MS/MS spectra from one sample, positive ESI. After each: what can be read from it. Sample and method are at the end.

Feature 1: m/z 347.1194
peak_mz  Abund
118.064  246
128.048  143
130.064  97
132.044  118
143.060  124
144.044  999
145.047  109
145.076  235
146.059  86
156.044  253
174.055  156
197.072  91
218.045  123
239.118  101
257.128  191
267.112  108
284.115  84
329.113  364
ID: Reads as calcium adduct ion (CaC17H25NO2S+). RT = 6.3 min

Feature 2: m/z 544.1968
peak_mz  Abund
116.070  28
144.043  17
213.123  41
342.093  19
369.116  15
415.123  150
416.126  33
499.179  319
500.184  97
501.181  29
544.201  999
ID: Losses from the precursor: CH3NO to 499.179. Small ions: 116.070 C5H10NO2+. RT = 6.3 min

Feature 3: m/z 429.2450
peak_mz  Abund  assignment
116.070  999  C5H10NO2+
130.066  357  C9H8N+
132.101  493  C6H14NO2+
138.127  273  C9H16N+
144.043  365  C9H6NO+
144.080  353  C10H10N+
145.075  361  C9H9N2+
147.113  349  C6H15N2O2+
149.022  357  C8H5O3+
158.084  470
171.093  357
199.086  269  C12H11N2O+
227.154  750  C15H19N2+
296.123  273  C18H18NO3+
298.174  706  C14H24N3O4+
299.183  257  C17H23N4O+
316.166  534
335.155  297
ID: C23H33N4O4+; most likely C23H32N4O4 as [M+H]+. No structure assigned. This scan alone may not settle the call. RT = 6.4 min

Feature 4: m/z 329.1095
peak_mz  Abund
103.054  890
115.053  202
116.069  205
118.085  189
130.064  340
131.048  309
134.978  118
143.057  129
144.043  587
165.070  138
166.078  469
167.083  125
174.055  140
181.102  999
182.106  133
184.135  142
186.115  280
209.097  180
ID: Candidate ion formulas, none certain: C17H17N2O5+ (score 0.23, explains 89%). Small ions: 118.085 C5H12NO2+, 116.069 C5H10NO2+. RT = 6.4 min

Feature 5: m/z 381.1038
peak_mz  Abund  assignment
105.033  118  C7H5O+
118.065  308  C8H8N+
128.048  208  C9H6N+
130.065  169  C9H8N+
132.044  182  C8H6NO+
143.060  225  C9H7N2+
144.044  999  C9H6NO+
145.075  421  C9H9N2+
146.058  163  C9H8NO+
156.044  193  C10H6NO+
158.058  117  C10H8NO+
217.060  120  C11H9N2O3+
245.107  134  C17H13N2+
285.052  279
291.112  119  C18H15N2O2+ (C2H2O4 lost)
301.096  243  C19H13N2O2+ (CH4O4 lost)
335.103  145  C19H15N2O4+ (CH2O2 lost)
363.097  441  C20H15N2O5+ (H2O lost)
ID: Best ion formula, uncertain: C20H17N2O6+. RT = 6.4 min

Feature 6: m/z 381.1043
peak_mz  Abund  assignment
105.032  440  C7H5O+
118.063  278  C8H8N+
128.049  162  C9H6N+
130.064  203  C9H8N+
132.043  196  C8H6NO+
143.059  189  C9H7N2+
144.044  999  C9H6NO+
145.075  401  C9H9N2+
156.045  202  C10H6NO+
158.060  184  C10H8NO+
174.055  216  C10H8NO2+
234.092  323  C16H12NO+
235.075  333  C16H11O2+
285.050  273
301.099  187
341.175  193
363.097  501  C20H15N2O5+ (H2O lost)
381.108  145  C20H17N2O6+ (precursor)
ID: Best ion formula, uncertain: C20H17N2O6+. RT = 6.4 min

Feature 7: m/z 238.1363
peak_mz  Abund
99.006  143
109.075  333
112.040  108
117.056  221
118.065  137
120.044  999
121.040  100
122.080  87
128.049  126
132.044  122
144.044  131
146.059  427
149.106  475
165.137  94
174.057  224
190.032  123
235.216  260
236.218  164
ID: Small ions: 122.080 C4H12NO3+. RT = 6.5 min

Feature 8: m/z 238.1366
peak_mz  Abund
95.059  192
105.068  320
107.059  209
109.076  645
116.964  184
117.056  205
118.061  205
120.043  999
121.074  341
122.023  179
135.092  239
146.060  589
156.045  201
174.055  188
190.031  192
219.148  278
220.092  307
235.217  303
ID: No annotation. RT = 6.5 min

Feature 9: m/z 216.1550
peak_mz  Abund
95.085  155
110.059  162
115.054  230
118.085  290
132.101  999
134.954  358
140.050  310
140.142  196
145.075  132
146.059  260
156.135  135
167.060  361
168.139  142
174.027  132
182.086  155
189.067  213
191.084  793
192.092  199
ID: Losses from the precursor: C2H4O2 to 156.135. RT = 6.5 min

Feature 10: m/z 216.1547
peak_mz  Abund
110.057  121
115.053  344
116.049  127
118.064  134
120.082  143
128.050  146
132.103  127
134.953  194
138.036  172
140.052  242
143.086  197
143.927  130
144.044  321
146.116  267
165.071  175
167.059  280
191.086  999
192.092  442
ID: Not annotated. RT = 6.7 min

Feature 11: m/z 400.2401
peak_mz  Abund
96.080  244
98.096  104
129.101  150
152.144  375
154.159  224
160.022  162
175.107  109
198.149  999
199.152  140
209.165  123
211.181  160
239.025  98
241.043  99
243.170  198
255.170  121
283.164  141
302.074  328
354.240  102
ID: Small ions: 154.159 C10H20N+, 152.144 C10H18N+, 98.096 C6H12N+. RT = 6.7 min

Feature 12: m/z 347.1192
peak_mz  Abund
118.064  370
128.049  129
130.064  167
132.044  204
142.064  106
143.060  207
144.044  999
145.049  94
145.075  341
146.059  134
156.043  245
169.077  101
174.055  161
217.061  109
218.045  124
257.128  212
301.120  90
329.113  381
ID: Reads as calcium adduct ion (CaC17H25NO2S+). RT = 6.7 min

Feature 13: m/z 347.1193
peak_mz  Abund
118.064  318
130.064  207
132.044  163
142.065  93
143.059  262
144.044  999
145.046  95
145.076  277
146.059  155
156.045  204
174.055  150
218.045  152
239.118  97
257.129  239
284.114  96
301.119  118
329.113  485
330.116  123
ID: Reads as calcium adduct ion (CaC17H25NO2S+). RT = 6.8 min

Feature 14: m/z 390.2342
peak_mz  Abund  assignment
118.066  103  C8H8N+
120.080  266
130.066  149  C9H8N+
132.081  358  C9H10N+
136.973  348
144.044  114  C9H6NO+
149.024  265  C8H5O3+
158.061  168  C10H8NO+
188.144  999  C13H18N+
230.960  97
231.149  163  C14H19N2O+
245.166  204  C15H21N2O+
259.145  114
273.158  106  C16H21N2O2+
277.156  300  C20H21O+
278.159  113
287.140  103
387.116  127
ID: Best ion formula, uncertain: C21H32N3O4+. This scan alone may not settle the call. RT = 7.0 min

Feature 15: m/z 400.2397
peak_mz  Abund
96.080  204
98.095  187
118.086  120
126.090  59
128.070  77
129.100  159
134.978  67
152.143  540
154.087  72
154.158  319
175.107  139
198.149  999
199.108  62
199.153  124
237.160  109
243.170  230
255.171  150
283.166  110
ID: Small ions: 154.158 C10H20N+, 154.087 C8H12NO2+, 152.143 C10H18N+, 118.086 C5H12NO2+, 98.095 C6H12N+. RT = 7.0 min

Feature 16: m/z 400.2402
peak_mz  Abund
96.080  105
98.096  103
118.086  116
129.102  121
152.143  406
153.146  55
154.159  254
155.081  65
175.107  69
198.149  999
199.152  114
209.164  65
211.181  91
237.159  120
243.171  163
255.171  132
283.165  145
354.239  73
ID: Candidate ion formulas, none certain: C19H34N3O6+ (score 0.12, explains 92%). Small ions: 154.159 C10H20N+, 118.086 C5H12NO2+, 98.096 C6H12N+. RT = 7.1 min

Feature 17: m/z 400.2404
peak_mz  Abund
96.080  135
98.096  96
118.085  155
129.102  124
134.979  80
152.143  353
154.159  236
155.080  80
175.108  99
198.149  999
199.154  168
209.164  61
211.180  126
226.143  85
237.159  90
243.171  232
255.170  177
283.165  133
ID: Candidate ion formulas, none certain: C19H34N3O6+ (score 0.13, explains 100%). Small ions: 154.159 C10H20N+, 118.085 C5H12NO2+, 98.096 C6H12N+. RT = 7.1 min

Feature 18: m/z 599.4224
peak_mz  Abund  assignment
185.165  165  C10H21N2O+
196.133  107  C11H18NO2+
213.160  260  C11H21N2O2+
320.127  56  C20H18NO3+
326.244  999
327.247  175
439.328  272
440.330  62
ID: [M+H]+ of C33H54N6O4; a weak lead is Rhabdopeptide I, CNC(C(=O)NC(C(=O)N(C)C(C(=O)N(C)C(C(=O)NCCc1c[nH]c2ccccc12)C(C)C)C(C)C)C(C)C)C(C)C or something close to it. RT = 7.2 min.
Ranked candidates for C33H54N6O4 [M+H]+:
53% Rhabdopeptide I, CNC(C(=O)NC(C(=O)N(C)C(C(=O)N(C)C(C(=O)NCCc1c[nH]c2ccccc12)C(C)C)C(C)C)C(C)C)C(C)C
3% CC(C)C(N)C(=O)N(C)C(C(=O)N(C)C(C(=O)N(C)C(C(=O)NCCc1c[nH]c2ccccc12)C(C)C)C(C)C)C(C)C (in silico)
44% none of these

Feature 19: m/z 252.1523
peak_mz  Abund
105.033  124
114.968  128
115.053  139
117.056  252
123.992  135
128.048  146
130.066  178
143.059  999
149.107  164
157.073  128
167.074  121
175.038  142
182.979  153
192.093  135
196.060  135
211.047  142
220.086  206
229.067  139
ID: Not annotated. RT = 7.2 min

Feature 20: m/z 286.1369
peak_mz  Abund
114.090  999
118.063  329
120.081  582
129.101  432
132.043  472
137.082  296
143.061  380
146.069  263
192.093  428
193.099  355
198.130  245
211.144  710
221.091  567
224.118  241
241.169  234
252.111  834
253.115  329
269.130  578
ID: Candidate ion formulas, none certain: C12H20N3O5+ (score 0.14, explains 69%). RT = 7.5 min

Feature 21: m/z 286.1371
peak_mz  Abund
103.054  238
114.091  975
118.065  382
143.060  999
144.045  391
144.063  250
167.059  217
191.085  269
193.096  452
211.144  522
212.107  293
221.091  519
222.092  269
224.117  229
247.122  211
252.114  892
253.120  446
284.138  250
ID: Unknown. RT = 7.6 min

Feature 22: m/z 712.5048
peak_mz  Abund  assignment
142.085  58  C7H12NO2+
185.165  94  C10H21N2O+
196.133  206  C11H18NO2+
213.160  230  C11H21N2O2+
326.244  999
327.247  194
439.327  484
440.330  110
552.411  112
553.413  49
ID: [M+H]+ of C39H65N7O5; a weak lead is Rhabdopeptide J, CNC(C(=O)NC(C(=O)N(C)C(C(=O)N(C)C(C(=O)N(C)C(C(=O)NCCc1c[nH]c2ccccc12)C(C)C)C(C)C)C(C)C)C(C)C)C(C)C or something close to it. RT = 7.8 min.
Ranked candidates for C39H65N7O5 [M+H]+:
37% Rhabdopeptide J, CNC(C(=O)NC(C(=O)N(C)C(C(=O)N(C)C(C(=O)N(C)C(C(=O)NCCc1c[nH]c2ccccc12)C(C)C)C(C)C)C(C)C)C(C)C)C(C)C
3% CC(C)C(N)C(=O)N(C)C(C(=O)N(C)C(C(=O)N(C)C(C(=O)N(C)C(C(=O)NCCc1c[nH]c2ccccc12)C(C)C)C(C)C)C(C)C)C(C)C (in silico)
60% none of these

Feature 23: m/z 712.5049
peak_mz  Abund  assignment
185.165  75  C10H21N2O+
196.133  156  C11H18NO2+
213.159  155  C11H21N2O2+
326.244  999
327.247  176
439.328  483
440.331  106
552.411  141
553.413  42
ID: [M+H]+ of C39H65N7O5; a weak lead is Rhabdopeptide J, CNC(C(=O)NC(C(=O)N(C)C(C(=O)N(C)C(C(=O)N(C)C(C(=O)NCCc1c[nH]c2ccccc12)C(C)C)C(C)C)C(C)C)C(C)C)C(C)C or something close to it. RT = 7.8 min.
Ranked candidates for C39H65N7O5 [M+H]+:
37% Rhabdopeptide J, CNC(C(=O)NC(C(=O)N(C)C(C(=O)N(C)C(C(=O)N(C)C(C(=O)NCCc1c[nH]c2ccccc12)C(C)C)C(C)C)C(C)C)C(C)C)C(C)C
3% CC(C)C(N)C(=O)N(C)C(C(=O)N(C)C(C(=O)N(C)C(C(=O)N(C)C(C(=O)NCCc1c[nH]c2ccccc12)C(C)C)C(C)C)C(C)C)C(C)C (in silico)
60% none of these

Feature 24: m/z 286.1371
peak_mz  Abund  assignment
98.058  234
105.032  244
116.047  388
143.044  249  C8H8NaO+
144.044  666  C9H6NO+
145.075  363
146.067  253
171.054  522
192.090  532
193.095  999
203.083  437
205.098  244
206.108  253
211.146  597
220.088  263
221.092  408
222.160  278
286.140  561  C15H21NNaO3+ (precursor)
ID: Best ion formula, uncertain: C15H21NNaO3+. Another ion of the same compound would help confirm this. RT = 7.8 min

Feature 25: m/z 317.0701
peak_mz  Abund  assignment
144.045  144  C9H6NO+
148.992  100
162.977  146
170.059  104  C11H8NO+
172.023  159  C10H6NS+
195.056  246
211.033  128  C12H7N2S+
239.028  999  C13H7N2OS+ (C6H6 lost)
240.034  200
243.090  122  C17H11N2+ (C2H2OS lost)
245.109  98
254.247  311
255.089  111  C18H11N2+ (CH2OS lost)
255.251  205
271.086  270  C18H11N2O+ (CH2S lost)
272.094  118
289.101  115
314.267  96
ID: Best ion formula, uncertain: C19H13N2OS+. Another ion of the same compound would help confirm this. RT = 8.5 min

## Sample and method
Source: Photorhabdus or Xenorhabdus
Mass spectrometer: impact
Preparation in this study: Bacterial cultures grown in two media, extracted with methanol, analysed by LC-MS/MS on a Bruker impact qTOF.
Extract: methanol
Method: Bruker impact qTOF LC-MS/MS
Material: bacterial culture extract
Title: PhotoXeno Thai screen
